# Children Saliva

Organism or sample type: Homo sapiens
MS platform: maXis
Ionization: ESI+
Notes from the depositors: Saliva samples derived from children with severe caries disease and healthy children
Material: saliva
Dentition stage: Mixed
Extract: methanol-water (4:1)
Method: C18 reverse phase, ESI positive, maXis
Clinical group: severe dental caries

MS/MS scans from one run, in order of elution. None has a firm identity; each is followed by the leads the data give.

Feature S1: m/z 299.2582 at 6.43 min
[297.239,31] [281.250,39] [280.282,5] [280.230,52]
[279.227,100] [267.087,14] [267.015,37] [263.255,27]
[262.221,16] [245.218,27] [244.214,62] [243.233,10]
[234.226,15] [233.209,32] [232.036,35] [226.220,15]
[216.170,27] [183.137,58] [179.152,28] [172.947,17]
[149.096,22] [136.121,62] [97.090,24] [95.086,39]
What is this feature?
C18H35O3+; most likely C18H34O3 as [M+H]+. No structure assigned. Some main peaks are unassigned, so the spectrum may be mixed.

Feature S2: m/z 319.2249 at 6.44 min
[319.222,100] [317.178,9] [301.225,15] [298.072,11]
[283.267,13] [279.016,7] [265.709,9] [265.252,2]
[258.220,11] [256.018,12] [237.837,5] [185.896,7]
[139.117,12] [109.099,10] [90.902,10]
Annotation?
The ion is C18H32NaO3+. Another ion of the same compound would help confirm this.

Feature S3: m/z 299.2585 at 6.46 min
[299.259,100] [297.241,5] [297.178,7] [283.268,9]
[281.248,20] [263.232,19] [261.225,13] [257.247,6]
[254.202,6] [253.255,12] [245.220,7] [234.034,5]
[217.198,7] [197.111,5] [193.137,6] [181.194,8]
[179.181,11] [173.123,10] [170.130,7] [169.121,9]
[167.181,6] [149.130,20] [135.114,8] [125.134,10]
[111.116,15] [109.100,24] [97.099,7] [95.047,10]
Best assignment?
The ion is C18H35O3+.

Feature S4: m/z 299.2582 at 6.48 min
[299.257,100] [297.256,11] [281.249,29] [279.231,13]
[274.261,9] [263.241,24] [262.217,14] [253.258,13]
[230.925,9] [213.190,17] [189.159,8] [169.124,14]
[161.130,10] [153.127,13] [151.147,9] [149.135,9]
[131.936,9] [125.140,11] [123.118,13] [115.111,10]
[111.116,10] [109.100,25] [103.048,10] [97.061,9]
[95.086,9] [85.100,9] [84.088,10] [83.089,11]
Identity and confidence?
The ion is C18H35O3+.

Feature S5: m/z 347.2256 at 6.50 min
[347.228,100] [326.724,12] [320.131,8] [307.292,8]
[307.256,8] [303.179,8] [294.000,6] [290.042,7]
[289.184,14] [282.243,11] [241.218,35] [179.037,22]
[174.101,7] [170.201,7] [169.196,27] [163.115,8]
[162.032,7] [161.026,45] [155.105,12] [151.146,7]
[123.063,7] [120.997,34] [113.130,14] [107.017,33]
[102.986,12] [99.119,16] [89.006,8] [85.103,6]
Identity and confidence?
No annotation.

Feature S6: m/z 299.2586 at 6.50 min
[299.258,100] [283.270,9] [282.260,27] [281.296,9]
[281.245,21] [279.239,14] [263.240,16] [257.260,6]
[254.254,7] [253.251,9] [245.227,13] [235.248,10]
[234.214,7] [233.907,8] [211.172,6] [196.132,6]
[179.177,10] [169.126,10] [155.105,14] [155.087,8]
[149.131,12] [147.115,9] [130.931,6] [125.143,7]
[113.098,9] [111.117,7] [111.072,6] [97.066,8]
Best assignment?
The ion is C18H35O3+.

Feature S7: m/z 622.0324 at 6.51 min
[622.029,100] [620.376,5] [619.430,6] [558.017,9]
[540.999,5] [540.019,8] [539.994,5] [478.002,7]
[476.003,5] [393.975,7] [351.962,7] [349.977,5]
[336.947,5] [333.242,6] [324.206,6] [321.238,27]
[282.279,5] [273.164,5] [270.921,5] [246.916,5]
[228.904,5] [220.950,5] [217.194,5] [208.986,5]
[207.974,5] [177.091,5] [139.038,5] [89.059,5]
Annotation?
Neutral losses: CH2O2 + H2O to 558.017. Low-mass fragments fit 89.059 C4H9O2+. Commonly read as 89.059 (polyethylene glycol unit), though other structures fit.

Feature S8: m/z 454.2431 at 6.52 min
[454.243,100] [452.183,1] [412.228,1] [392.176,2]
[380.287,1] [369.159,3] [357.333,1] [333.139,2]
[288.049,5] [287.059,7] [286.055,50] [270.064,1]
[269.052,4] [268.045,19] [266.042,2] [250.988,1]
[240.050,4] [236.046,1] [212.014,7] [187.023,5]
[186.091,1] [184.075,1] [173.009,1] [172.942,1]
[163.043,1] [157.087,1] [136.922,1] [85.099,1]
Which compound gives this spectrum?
Candidate ion formulas, none certain: C23H36NO8+, score 0.26.

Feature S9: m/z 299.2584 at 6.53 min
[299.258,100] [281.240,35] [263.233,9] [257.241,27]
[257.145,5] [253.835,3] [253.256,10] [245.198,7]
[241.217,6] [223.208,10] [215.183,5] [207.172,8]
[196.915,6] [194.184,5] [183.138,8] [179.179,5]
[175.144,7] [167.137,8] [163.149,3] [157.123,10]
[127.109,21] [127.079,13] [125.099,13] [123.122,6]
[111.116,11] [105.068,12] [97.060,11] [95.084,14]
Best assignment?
C18H35O3+; most likely C18H34O3 as [M+H]+. No structure assigned.

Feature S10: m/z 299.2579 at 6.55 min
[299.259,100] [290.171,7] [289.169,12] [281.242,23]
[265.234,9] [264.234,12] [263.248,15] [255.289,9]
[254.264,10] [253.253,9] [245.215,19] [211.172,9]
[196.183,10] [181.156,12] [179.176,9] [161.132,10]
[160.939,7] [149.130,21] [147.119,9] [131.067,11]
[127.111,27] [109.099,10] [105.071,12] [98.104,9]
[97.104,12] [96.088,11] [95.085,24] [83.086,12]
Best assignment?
The ion is C18H35O3+.

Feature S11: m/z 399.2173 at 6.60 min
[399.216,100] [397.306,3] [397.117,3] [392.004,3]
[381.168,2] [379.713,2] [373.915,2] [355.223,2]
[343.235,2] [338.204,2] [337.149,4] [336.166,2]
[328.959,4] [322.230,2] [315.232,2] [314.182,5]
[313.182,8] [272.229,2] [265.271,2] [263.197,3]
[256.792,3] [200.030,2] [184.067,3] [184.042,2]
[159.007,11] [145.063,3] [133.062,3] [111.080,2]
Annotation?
Ion formula probably C19H36NaO5S+. Another ion of the same compound would help confirm this.

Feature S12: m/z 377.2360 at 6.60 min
[377.236,100](C19H37O5S+ (precursor)) [363.316,4] [359.230,5] [345.212,7]
[334.111,7] [317.214,6](C17H33O3S+ (loss of C2H4O2)) [292.197,7] [291.198,6](C15H31O3S+ (loss of C4H6O2))
[290.187,6] [263.130,5](C12H23O4S+ (loss of C7H14O)) [239.194,8] [209.041,7]
[191.039,24] [171.975,6] [170.196,4] [169.191,5]
[165.050,7] [149.139,8] [137.031,6] [131.926,6]
[131.069,4](C6H11O3+) [121.012,6] [120.017,6] [119.016,78](C4H7O2S+)
[111.116,9](C8H15+) [105.001,10](C3H5O2S+) [99.116,9] [77.005,4](C2H5OS+)
Identity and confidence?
Ion formula probably C19H37O5S+.

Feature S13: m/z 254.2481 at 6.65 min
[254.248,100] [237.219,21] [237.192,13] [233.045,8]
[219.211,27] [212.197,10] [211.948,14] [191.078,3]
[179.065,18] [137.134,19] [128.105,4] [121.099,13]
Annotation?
The ion is C16H32NO+.

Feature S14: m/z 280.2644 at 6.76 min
[280.263,100](C18H34NO+ (precursor)) [264.239,8] [263.236,39](C18H31O+ (loss of NH3)) [249.167,2]
[246.228,4] [245.227,21](C18H29+ (loss of H2O + NH3)) [224.198,4] [219.216,2]
[210.185,3](C13H24NO+ (loss of C5H10)) [198.188,4] [196.172,3] [182.155,4](C11H20NO+ (loss of C7H14))
[179.181,8] [175.150,3] [170.156,5] [167.141,3]
[165.163,6](C12H21+ (loss of C6H13NO)) [163.148,3](C12H19+ (loss of C6H15NO)) [161.132,6] [142.122,3](C8H16NO+ (loss of C10H18))
[139.118,3] [137.132,5](C10H17+ (loss of C8H17NO)) [128.108,4](C7H14NO+ (loss of C11H20)) [123.116,5](C9H15+ (loss of C9H19NO))
[114.094,5] [113.095,2] [97.102,5](C7H13+ (loss of C11H21NO)) [95.086,5](C7H11+ (loss of C11H23NO))
Annotation?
A weak lead: FA 18:2 amide, C18H33NO, [M+H]+.

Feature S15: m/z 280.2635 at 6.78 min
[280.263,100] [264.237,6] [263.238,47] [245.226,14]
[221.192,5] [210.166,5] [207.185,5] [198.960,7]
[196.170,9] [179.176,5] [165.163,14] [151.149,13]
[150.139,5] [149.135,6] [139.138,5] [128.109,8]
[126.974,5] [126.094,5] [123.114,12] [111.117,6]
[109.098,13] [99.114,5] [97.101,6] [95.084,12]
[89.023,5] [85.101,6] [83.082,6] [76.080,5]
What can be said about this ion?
The ion is C18H34NO+.

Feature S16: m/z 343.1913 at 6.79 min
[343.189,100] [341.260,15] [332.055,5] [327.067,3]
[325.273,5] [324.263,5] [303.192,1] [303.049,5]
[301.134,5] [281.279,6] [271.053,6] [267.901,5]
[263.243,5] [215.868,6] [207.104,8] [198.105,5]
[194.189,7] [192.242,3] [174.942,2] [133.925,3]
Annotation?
Ion formula probably C16H32NaO4S+. Another ion of the same compound would help confirm this.

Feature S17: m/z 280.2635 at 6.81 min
[280.264,100](C18H34NO+ (precursor)) [264.238,11] [263.238,40](C18H31O+ (loss of NH3)) [246.232,7]
[245.227,15](C18H29+ (loss of H2O + NH3)) [179.180,3](C13H23+ (loss of C5H11NO)) [175.153,4] [170.152,6]
[167.143,4](C11H19O+ (loss of C7H15N)) [165.157,3] [163.150,11] [161.127,5]
[151.146,3] [149.132,4](C11H17+ (loss of C7H17NO)) [147.116,3](C11H15+ (loss of C7H19NO)) [142.124,7]
[137.135,4] [135.119,3] [125.097,5](C8H13O+ (loss of C10H21N)) [123.114,5]
[121.102,3] [114.092,6](C6H12NO+ (loss of C12H22)) [111.115,6] [109.101,13](C8H13+ (loss of C10H21NO))
[100.077,4] [97.101,6](C7H13+ (loss of C11H21NO)) [95.086,6](C7H11+ (loss of C11H23NO)) [79.055,3](C6H7+)
Best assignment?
A weak lead: FA 18:2 amide, C18H33NO, [M+H]+.

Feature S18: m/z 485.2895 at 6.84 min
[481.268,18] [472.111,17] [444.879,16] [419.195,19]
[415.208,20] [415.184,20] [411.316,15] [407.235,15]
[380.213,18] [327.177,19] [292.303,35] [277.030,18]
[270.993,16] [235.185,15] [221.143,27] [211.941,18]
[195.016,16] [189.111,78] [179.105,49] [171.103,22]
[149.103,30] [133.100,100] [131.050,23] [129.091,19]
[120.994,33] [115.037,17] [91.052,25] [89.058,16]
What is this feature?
[M+H]+ of C29H40O6; best candidate, uncertain: CCCc1ccc(C2OC(C(O)CO)C3OC(c4ccc(CCC)cc4)OC(CCC)C3O2)cc1. Some main peaks are unassigned, so the spectrum may be mixed.

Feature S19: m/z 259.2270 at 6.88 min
[228.120,10] [176.055,10] [127.049,6] [113.134,15]
[99.115,12] [91.038,100](C3H7O3+ (loss of C12H24)) [85.098,11]
What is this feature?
C15H31O3+; most likely C15H30O3 as [M+H]+. No structure assigned. This scan alone may not settle the call.
Structure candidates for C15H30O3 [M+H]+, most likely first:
dodecyl 3-hydroxypropanoate, CCCCCCCCCCCCOC(=O)CCO 14%
dodecyl 2-hydroxypropanoate, CCCCCCCCCCCCOC(=O)C(C)O 4%
something else 82%
